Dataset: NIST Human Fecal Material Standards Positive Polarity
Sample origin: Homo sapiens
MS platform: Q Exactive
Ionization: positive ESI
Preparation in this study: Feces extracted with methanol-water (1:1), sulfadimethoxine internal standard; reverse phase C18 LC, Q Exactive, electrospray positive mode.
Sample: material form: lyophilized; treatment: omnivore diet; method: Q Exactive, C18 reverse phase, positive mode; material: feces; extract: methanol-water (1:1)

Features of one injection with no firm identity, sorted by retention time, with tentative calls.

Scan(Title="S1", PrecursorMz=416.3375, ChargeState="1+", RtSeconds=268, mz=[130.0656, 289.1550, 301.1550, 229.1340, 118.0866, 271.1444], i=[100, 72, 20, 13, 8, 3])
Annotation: Ion formula probably C23H46NO5+. The call may need more than this one scan. Much of the strong signal is not assigned to this ion.

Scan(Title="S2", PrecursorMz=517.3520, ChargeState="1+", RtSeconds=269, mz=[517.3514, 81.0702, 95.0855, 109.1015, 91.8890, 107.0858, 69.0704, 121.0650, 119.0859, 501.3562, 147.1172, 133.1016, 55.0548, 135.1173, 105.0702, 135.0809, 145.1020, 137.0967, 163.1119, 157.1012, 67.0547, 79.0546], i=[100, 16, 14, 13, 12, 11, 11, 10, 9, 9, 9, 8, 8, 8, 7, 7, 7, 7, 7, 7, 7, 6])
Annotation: Ion formula probably C31H49O6+.
Peaks:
  m/z 55.0548 C4H7+
  m/z 67.0547 C5H7+
  m/z 69.0704 C5H9+
  m/z 79.0546 C6H7+
  m/z 81.0702 C6H9+
  m/z 95.0855 C7H11+
  m/z 105.0702 C8H9+
  m/z 107.0858 C8H11+
  m/z 109.1015 C8H13+
  m/z 119.0859 C9H11+
  m/z 121.0650 C8H9O+
  m/z 133.1016 C10H13+
  m/z 135.0809 C9H11O+
  m/z 135.1173 C10H15+
  m/z 137.0967 C9H13O+
  m/z 145.1020 C11H13+
  m/z 147.1172 C11H15+
  m/z 157.1012 C12H13+
  m/z 163.1119 C11H15O+
  m/z 517.3514 C31H49O6+ (precursor)
Ranked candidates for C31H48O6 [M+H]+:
  Fusidic acid, CC(=O)OC1CC2(C)C(CC(O)C3C4(C)CCC(O)C(C)C4CCC32C)C1=C(CCC=C(C)C)C(=O)O, p=0.12
  other, p=0.88

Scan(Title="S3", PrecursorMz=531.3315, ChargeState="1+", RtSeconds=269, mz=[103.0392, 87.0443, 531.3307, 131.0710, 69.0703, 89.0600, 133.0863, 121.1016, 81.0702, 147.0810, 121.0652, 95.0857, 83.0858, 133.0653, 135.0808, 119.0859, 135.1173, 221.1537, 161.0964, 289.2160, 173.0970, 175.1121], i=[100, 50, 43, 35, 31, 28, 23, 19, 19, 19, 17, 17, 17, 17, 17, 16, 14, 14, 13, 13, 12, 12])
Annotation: Formula candidates: C31H47O7+, score 0.52. Top candidate: [M+H]+ of C31H46O7. Under C31H47O7+: peaks explained: 289.2160 C19H29O2+, 221.1537 C14H21O2+, 175.1121 C12H15O+, 173.0970 C12H13O+, 161.0964 C11H13O+, 147.0810 C10H11O+, 135.1173 C10H15+, 135.0808 C9H11O+, 133.0653 C9H9O+, 131.0710 C6H11O3+, 121.1016 C9H13+, 121.0652 C8H9O+, 119.0859 C9H11+, 103.0392 C4H7O3+, 95.0857 C7H11+, 87.0443 C4H7O2+, 83.0858 C6H11+, 81.0702 C6H9+, 69.0703 C5H9+. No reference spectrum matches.

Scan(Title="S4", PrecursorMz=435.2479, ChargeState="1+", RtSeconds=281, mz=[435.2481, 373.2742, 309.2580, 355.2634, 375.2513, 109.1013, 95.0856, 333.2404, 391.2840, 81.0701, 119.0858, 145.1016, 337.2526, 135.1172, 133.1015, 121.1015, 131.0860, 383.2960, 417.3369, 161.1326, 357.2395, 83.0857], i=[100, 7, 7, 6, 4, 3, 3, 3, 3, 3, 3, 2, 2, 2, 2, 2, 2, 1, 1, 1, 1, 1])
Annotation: Small ions: 161.1326 C12H17+, 145.1016 C11H13+, 135.1172 C10H15+, 133.1015 C10H13+, 131.0860 C10H11+, 121.1015 C9H13+, 119.0858 C9H11+, 109.1013 C8H13+, 95.0856 C7H11+, 83.0857 C6H11+, 81.0701 C6H9+. No formula scored well. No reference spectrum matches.

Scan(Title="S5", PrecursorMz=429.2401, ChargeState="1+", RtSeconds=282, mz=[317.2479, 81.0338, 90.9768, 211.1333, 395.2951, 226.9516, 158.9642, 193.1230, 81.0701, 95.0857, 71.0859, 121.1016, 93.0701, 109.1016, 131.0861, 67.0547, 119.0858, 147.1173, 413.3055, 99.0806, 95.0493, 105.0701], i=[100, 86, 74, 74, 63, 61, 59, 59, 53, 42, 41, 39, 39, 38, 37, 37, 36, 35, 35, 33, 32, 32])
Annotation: Small ions: 147.1173 C11H15+, 131.0861 C10H11+, 121.1016 C9H13+, 119.0858 C9H11+, 109.1016 C8H13+, 105.0701 C8H9+, 99.0806 C6H11O+, 95.0857 C7H11+, 95.0493 C6H7O+, 93.0701 C7H9+, 81.0701 C6H9+, 81.0338 C5H5O+, 71.0859 C5H11+, 67.0547 C5H7+. No formula scored well. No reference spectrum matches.

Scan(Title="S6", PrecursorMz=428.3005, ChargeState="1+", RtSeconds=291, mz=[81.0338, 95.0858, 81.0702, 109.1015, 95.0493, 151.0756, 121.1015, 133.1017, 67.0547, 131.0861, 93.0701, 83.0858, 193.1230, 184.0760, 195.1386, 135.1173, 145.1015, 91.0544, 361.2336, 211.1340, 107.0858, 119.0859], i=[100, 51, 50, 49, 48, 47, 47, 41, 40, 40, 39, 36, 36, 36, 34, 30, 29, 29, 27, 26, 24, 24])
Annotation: Formula candidates: C23H42NO6+, score 0.75. Under C23H42NO6+: fragment formulas: 211.1340 C12H19O3+, 195.1386 C12H19O2+, 193.1230 C12H17O2+, 184.0760 C12H10NO+, 151.0756 C9H11O2+, 145.1015 C11H13+, 135.1173 C10H15+, 133.1017 C10H13+, 131.0861 C10H11+, 121.1015 C9H13+, 119.0859 C9H11+, 109.1015 C8H13+, 107.0858 C8H11+, 95.0858 C7H11+, 95.0493 C6H7O+, 93.0701 C7H9+, 91.0544 C7H7+, 83.0858 C6H11+, 81.0702 C6H9+, 81.0338 C5H5O+, 67.0547 C5H7+. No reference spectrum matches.

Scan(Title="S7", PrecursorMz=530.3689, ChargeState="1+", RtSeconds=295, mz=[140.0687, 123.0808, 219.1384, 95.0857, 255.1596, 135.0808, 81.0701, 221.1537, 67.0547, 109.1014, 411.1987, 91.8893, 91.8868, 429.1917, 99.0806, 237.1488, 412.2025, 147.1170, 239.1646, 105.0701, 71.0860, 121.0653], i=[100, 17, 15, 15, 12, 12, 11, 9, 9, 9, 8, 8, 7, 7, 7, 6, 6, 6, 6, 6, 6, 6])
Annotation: Small ions: 147.1170 C11H15+, 135.0808 C9H11O+, 123.0808 C8H11O+, 121.0653 C8H9O+, 109.1014 C8H13+, 105.0701 C8H9+, 99.0806 C6H11O+, 95.0857 C7H11+, 81.0701 C6H9+, 71.0860 C5H11+, 67.0547 C5H7+. No formula scored well. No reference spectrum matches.

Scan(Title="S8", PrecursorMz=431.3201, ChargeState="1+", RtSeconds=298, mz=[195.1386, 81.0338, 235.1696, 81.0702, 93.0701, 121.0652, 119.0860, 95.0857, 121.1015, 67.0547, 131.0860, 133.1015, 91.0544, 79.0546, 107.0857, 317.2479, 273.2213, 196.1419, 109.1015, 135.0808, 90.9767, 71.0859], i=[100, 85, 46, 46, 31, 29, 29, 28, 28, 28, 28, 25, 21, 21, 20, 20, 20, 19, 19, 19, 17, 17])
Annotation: Small ions: 135.0808 C9H11O+, 133.1015 C10H13+, 131.0860 C10H11+, 121.1015 C9H13+, 121.0652 C8H9O+, 119.0860 C9H11+, 109.1015 C8H13+, 107.0857 C8H11+, 95.0857 C7H11+, 93.0701 C7H9+, 91.0544 C7H7+, 81.0702 C6H9+, 81.0338 C5H5O+, 79.0546 C6H7+, 71.0859 C5H11+, 67.0547 C5H7+. Commonly read as 91.0544 (benzyl or tropylium), though other structures fit. Formula candidates: C24H47O4S+, score 0.26. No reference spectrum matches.

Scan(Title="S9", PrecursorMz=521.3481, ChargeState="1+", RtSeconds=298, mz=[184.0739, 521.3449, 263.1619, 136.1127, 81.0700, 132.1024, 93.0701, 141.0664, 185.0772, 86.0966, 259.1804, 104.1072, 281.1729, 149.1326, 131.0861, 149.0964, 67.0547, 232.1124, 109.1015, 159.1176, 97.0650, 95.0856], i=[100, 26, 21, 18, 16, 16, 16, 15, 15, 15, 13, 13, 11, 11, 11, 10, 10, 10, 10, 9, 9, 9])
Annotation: Small ions: 159.1176 C12H15+, 149.1326 C11H17+, 149.0964 C10H13O+, 141.0664 C6H9N2O2+, 136.1127 C9H14N+, 132.1024 C6H14NO2+, 131.0861 C10H11+, 109.1015 C8H13+, 104.1072 C5H14NO+, 97.0650 C6H9O+, 95.0856 C7H11+, 93.0701 C7H9+, 86.0966 C5H12N+, 81.0700 C6H9+, 67.0547 C5H7+. No formula scored well. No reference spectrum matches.

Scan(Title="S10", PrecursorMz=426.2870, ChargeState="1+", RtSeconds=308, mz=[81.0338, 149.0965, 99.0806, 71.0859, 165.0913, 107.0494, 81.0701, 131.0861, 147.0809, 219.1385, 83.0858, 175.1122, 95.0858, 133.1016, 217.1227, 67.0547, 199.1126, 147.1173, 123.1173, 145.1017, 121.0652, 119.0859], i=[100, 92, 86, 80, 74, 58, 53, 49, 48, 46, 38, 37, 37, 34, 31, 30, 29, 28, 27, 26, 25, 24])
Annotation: Ion formula probably C23H40NO6+.
Peaks:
  m/z 67.0547 C5H7+
  m/z 71.0859 C5H11+
  m/z 81.0338 C5H5O+
  m/z 81.0701 C6H9+
  m/z 83.0858 C6H11+
  m/z 95.0858 C7H11+
  m/z 99.0806 C6H11O+
  m/z 107.0494 C7H7O+
  m/z 119.0859 C9H11+
  m/z 121.0652 C8H9O+
  m/z 123.1173 C9H15+
  m/z 131.0861 C10H11+
  m/z 133.1016 C10H13+
  m/z 145.1017 C11H13+
  m/z 147.0809 C10H11O+
  m/z 147.1173 C11H15+
  m/z 149.0965 C10H13O+
  m/z 165.0913 C10H13O2+
  m/z 175.1122 C12H15O+
  m/z 199.1126 C14H15O+
  m/z 217.1227 C14H17O2+
  m/z 219.1385 C14H19O2+

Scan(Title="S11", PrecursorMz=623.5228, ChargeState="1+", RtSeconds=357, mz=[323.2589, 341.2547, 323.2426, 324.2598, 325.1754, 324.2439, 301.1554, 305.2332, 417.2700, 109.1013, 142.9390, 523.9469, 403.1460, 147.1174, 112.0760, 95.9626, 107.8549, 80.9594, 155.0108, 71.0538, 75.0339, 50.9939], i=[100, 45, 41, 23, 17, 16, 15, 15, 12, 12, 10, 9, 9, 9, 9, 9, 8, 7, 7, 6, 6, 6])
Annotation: The ion is C36H72NaO6+. This scan alone may not settle the call.
Peaks:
  m/z 109.1013 C8H13+
  m/z 147.1174 C11H15+
  m/z 305.2332 C16H33O5+
  m/z 323.2426 C16H35O6+
  m/z 323.2589 C20H35O3+

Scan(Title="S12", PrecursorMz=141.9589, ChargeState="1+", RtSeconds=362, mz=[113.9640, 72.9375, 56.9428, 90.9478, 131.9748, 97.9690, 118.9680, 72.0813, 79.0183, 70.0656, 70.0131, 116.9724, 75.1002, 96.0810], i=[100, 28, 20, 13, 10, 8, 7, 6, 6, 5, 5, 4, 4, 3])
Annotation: Reads as inorganic or metal-containing ion.

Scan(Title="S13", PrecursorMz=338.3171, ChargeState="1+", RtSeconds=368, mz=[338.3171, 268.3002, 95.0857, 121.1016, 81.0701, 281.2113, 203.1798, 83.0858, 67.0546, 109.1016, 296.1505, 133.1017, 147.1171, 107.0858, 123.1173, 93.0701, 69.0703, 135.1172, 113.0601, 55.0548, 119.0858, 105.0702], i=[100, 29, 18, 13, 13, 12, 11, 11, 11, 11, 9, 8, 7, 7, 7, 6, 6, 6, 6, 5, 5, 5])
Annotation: Small ions: 135.1172 C10H15+, 133.1017 C10H13+, 123.1173 C9H15+, 121.1016 C9H13+, 119.0858 C9H11+, 113.0601 C6H9O2+, 109.1016 C8H13+, 107.0858 C8H11+, 105.0702 C8H9+, 95.0857 C7H11+, 93.0701 C7H9+, 83.0858 C6H11+, 81.0701 C6H9+, 69.0703 C5H9+, 67.0546 C5H7+, 55.0548 C4H7+. Formula candidates: C20H40N3O+, score 0.41. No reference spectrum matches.

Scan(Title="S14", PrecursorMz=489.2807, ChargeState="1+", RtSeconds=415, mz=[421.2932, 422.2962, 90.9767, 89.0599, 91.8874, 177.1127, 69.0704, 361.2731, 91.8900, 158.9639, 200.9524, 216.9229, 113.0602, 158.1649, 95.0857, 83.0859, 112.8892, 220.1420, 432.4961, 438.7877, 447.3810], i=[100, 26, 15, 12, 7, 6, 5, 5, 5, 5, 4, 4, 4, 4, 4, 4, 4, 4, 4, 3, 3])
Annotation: Small ions: 89.0599 C4H9O2+, 69.0704 C5H9+. Formula candidates: C23H41N2O9+, score 0.09. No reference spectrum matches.

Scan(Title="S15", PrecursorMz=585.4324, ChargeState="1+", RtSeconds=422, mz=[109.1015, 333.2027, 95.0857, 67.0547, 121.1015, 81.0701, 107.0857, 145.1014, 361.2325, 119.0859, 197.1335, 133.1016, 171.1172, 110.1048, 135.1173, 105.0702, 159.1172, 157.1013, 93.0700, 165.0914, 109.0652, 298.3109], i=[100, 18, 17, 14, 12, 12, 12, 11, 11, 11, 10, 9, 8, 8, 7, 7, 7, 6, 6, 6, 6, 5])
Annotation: [M+H]+ of C40H56O3; a weak lead is Antheraxanthin, CC(C=CC=C(C)C=CC1=C(C)CC(O)CC1(C)C)=CC=CC=C(C)C=CC=C(C)C=CC12OC1(C)CC(O)CC2(C)C or something close to it. Class: Prenol lipids.
Peaks:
  m/z 67.0547 C5H7+
  m/z 81.0701 C6H9+
  m/z 93.0700 C7H9+
  m/z 95.0857 C7H11+
  m/z 105.0702 C8H9+
  m/z 107.0857 C8H11+
  m/z 109.0652 C7H9O+
  m/z 109.1015 C8H13+
  m/z 119.0859 C9H11+
  m/z 121.1015 C9H13+
  m/z 133.1016 C10H13+
  m/z 135.1173 C10H15+
  m/z 145.1014 C11H13+
  m/z 157.1013 C12H13+
  m/z 159.1172 C12H15+
  m/z 165.0914 C10H13O2+
  m/z 171.1172 C13H15+
  m/z 197.1335 C15H17+
Ranked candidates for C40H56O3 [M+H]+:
  capsanthin, CC(C=CC=C(C)C=CC(=O)C1(C)CC(O)CC1(C)C)=CC=CC=C(C)C=CC=C(C)C=CC1=C(C)CC(O)CC1(C)C, p=0.30
  Antheraxanthin, CC(C=CC=C(C)C=CC1=C(C)CC(O)CC1(C)C)=CC=CC=C(C)C=CC=C(C)C=CC12OC1(C)CC(O)CC2(C)C, p=0.26
  CC(=O)CCCC(C)(C)C(=O)C=CC(C)=CC=CC(C)=CC=CC=C(C)C=CC=C(C)C=CC12OC1(C)CCCC2(C)C, p=0.06
  other, p=0.38

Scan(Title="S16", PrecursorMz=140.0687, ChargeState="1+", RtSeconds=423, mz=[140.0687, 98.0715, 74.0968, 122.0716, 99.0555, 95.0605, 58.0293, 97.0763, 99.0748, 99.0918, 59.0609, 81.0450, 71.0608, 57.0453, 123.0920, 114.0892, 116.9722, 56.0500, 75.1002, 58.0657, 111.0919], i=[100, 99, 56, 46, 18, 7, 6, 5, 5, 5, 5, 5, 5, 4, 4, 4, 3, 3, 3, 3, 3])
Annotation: Small ions: 99.0555 C4H7N2O+, 98.0715 C4H8N3+, 95.0605 C5H7N2+, 59.0609 C2H7N2+, 58.0293 C2H4NO+. No formula scored well. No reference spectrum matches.

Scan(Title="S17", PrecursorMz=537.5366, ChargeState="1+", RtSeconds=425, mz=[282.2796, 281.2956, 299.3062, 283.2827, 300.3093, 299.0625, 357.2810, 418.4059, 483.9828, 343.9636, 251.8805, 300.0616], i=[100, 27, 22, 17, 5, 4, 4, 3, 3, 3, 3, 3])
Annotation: Ion formula probably C34H69N2O2+. The call may need more than this one scan.
Peaks:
  m/z 281.2956 C18H37N2+
  m/z 282.2796 C18H36NO+
  m/z 299.3062 C18H39N2O+
Ranked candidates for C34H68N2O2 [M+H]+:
  N-[2-(hexadecanoylamino)ethyl]hexadecanamide, CCCCCCCCCCCCCCCC(=O)NCCNC(=O)CCCCCCCCCCCCCCC, p=0.48
  other, p=0.52

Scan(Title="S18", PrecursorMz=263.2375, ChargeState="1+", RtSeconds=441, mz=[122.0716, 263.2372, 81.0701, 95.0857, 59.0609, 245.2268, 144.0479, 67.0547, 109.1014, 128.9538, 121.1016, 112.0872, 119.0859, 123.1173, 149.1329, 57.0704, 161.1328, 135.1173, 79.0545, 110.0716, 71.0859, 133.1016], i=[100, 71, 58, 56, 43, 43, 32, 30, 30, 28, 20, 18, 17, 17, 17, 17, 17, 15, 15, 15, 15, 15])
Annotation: The ion is C18H31O+.
Peaks:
  m/z 57.0704 C4H9+
  m/z 67.0547 C5H7+
  m/z 71.0859 C5H11+
  m/z 79.0545 C6H7+
  m/z 81.0701 C6H9+
  m/z 95.0857 C7H11+
  m/z 109.1014 C8H13+
  m/z 119.0859 C9H11+
  m/z 121.1016 C9H13+
  m/z 123.1173 C9H15+
  m/z 133.1016 C10H13+
  m/z 135.1173 C10H15+
  m/z 149.1329 C11H17+
  m/z 161.1328 C12H17+
  m/z 245.2268 C18H29+ loss of H2O
  m/z 263.2372 C18H31O+ (precursor)

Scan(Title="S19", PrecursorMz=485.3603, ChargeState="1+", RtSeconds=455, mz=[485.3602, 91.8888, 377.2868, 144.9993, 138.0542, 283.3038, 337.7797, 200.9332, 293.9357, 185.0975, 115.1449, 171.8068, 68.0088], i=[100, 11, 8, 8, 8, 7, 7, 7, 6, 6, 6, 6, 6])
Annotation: The ion is C29H50NaO4+. Another ion of the same compound would help confirm this.
